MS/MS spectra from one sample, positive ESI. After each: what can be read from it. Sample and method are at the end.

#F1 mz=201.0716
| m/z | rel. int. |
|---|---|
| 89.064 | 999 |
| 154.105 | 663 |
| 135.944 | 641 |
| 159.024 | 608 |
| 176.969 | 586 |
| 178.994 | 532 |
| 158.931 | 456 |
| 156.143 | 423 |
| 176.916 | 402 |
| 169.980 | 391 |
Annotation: Mass differences fit C3H6 to 159.024. Formula: undetermined. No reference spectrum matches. Elutes at 48 s.

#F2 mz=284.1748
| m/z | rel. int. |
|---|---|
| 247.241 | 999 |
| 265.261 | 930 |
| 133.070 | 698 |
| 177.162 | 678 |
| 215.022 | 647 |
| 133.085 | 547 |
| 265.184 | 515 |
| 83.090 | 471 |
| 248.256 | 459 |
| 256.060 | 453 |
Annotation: Formula: undetermined. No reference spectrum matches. Elutes at 127 s.

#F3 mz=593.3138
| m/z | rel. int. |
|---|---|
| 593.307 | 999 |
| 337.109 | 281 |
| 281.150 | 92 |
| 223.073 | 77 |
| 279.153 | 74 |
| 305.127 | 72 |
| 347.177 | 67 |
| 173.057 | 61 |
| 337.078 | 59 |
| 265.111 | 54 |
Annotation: Candidate ion formulas, none certain: C32H51O6P2+ (score 0.19, explains 92%). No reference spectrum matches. Elutes at 218 s.

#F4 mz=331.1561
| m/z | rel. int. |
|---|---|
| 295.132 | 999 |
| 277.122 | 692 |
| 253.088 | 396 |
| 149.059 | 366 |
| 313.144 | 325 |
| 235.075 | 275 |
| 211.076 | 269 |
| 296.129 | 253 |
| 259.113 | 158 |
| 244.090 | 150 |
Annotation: Mass differences fit H2O to 313.144. Candidate ion formulas, none certain: C19H23O5+ (score 0.64, explains 83%). Under C19H23O5+: fragments: 313.144 C19H21O4+, 295.132 C19H19O3+, 277.122 C19H17O2+, 259.113 C19H15O+, 253.088 C16H13O3+, 235.075 C16H11O2+, 211.076 C14H11O2+, 149.059 C9H9O2+. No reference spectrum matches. Elutes at 176 s.

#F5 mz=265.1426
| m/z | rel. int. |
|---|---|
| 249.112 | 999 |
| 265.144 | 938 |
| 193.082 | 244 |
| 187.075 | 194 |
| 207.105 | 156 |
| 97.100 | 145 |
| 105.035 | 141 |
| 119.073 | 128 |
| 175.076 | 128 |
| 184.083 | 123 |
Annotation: Best ion formula, uncertain: C15H21O4+. (p = 0.90). Elutes at 147 s.
Peaks: 265.144 C15H21O4+ precursor | 249.112 C14H17O4+ (CH4 lost) | 187.075 C12H11O2+ (C3H10O2 lost) | 175.076 C11H11O2+ (C4H10O2 lost) | 97.100 C7H13+ (C8H8O4 lost)

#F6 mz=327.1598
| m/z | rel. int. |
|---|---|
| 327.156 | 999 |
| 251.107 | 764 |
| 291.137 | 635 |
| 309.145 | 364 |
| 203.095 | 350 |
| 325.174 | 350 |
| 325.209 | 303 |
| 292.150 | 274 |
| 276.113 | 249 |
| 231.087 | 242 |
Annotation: Mass differences fit 2 H2O to 291.137. Formula: undetermined. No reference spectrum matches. Elutes at 192 s.

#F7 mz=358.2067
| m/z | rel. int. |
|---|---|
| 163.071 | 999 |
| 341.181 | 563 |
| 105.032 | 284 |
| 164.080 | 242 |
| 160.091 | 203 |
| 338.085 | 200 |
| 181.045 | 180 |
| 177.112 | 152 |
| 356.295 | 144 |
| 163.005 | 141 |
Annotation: Mass differences fit NH3 to 341.181. Formula: undetermined. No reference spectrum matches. Elutes at 139 s.

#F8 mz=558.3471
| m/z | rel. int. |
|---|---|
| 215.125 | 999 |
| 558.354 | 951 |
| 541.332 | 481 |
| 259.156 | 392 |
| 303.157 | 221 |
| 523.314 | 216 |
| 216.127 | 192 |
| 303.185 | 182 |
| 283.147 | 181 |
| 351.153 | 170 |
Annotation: Mass differences fit H2O + NH3 to 523.314. Candidate ion formulas, none certain: C27H54NNaO7P+ (score 0.21, explains 93%). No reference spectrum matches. Elutes at 229 s.

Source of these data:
Source given for the study: environmental samples
MS platform: maXis
Treatment: cadaver decomposition
Setting: temperate forest facility
Method: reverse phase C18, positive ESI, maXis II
Material: soil swab near human cadaver
Dataset: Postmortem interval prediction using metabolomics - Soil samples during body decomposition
